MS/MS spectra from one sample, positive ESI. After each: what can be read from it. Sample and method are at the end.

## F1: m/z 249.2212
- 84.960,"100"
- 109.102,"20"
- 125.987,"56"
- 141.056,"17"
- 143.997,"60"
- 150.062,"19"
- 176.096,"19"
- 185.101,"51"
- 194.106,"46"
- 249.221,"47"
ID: Ion formula C17H29O+; adduct and structure open. This scan alone may not settle the call. Much of the strong signal is not assigned to this ion. RT 571 s.

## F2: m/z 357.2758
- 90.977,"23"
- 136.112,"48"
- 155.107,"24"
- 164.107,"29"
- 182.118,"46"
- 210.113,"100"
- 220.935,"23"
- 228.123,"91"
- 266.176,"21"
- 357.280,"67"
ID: Formula candidates: C19H37N2O4+ 0.18. Low-mass fragments fit 136.112 C9H14N+. RT 587 s.

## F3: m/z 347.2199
- 81.071,"5" (C6H9+)
- 90.977,"4"
- 93.070,"4" (C7H9+)
- 95.086,"5" (C7H11+)
- 109.101,"5" (C8H13+)
- 131.085,"2" (C10H11+)
- 279.233,"6" (C18H31O2+ (loss of CHNaO2))
- 287.850,"2"
- 306.242,"4"
- 347.220,"100" (C19H32NaO4+ (precursor))
ID: Ion C19H32NaO4+, likely [M+Na]+ of C19H32O4; structure open. Estimated probability 0.70. RT 587 s.
Candidates for C19H32O4 [M+Na]+, with the chance of each: Protolichesterinic acid, C=C1C(=O)OC(CCCCCCCCCCCCC)C1C(=O)O: 0.29; not listed: 0.71

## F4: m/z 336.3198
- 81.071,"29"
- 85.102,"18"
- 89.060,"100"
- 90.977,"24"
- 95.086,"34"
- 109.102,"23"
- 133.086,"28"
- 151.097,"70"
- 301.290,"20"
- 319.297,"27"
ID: Low-mass fragments fit 133.086 C6H13O3+, 109.102 C8H13+, 95.086 C7H11+, 89.060 C4H9O2+, 85.102 C6H13+, 81.071 C6H9+. Possible markers: 133.086 (polyethylene glycol unit), 89.060 (polyethylene glycol unit). RT 594 s.

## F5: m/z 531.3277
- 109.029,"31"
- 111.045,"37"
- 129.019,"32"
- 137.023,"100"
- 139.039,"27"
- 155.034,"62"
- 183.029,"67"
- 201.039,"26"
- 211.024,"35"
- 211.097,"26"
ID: Low-mass fragments fit 139.039 C7H7O3+, 129.019 C5H5O4+, 111.045 C6H7O2+, 109.029 C6H5O2+. RT 607 s.

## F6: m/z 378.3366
- 206.081,"3"
- 220.098,"2"
- 248.093,"3"
- 332.253,"3"
- 332.293,"52" (C20H39NNaO+ (loss of C2H6O))
- 378.335,"100" (C22H45NNaO2+ (precursor))
ID: Best ion formula, uncertain: C22H45NNaO2+. Another ion of the same compound would help confirm this. Estimated probability 0.58. RT 613 s.

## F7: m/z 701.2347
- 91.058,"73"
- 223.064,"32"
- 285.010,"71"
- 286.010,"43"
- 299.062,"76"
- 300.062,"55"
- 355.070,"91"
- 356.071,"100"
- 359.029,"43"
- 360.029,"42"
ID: Likely siloxane background ion. Estimated probability 0.95. RT 718 s.

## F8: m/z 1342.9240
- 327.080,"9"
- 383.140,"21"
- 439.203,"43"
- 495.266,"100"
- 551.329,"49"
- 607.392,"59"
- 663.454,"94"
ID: Ion formula C84H130NO8P2+; adduct and structure open. Another ion of the same compound would help confirm this. Much of the strong signal is not assigned to this ion. RT 765 s.

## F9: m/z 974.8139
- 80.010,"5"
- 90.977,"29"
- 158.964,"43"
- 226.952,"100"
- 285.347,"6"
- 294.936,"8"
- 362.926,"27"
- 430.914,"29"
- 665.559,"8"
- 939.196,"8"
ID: Likely salt cluster ion: C14H10O24F6Na13+. Estimated probability 0.88. RT 824 s.

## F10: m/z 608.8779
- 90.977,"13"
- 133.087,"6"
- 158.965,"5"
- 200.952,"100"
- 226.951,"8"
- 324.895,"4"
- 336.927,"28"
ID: Likely inorganic or metal-containing ion. Estimated probability 0.80. RT 824 s.

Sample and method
Species: Mus musculus
Instrument: Q Exactive
Preparation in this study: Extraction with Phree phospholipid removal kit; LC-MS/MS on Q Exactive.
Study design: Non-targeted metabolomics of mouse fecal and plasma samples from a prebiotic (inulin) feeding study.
Sample: treatment: inulin prebiotic; extract: Phree phospholipid removal kit; material: plasma
Dataset: Plasma and Fecal Samples
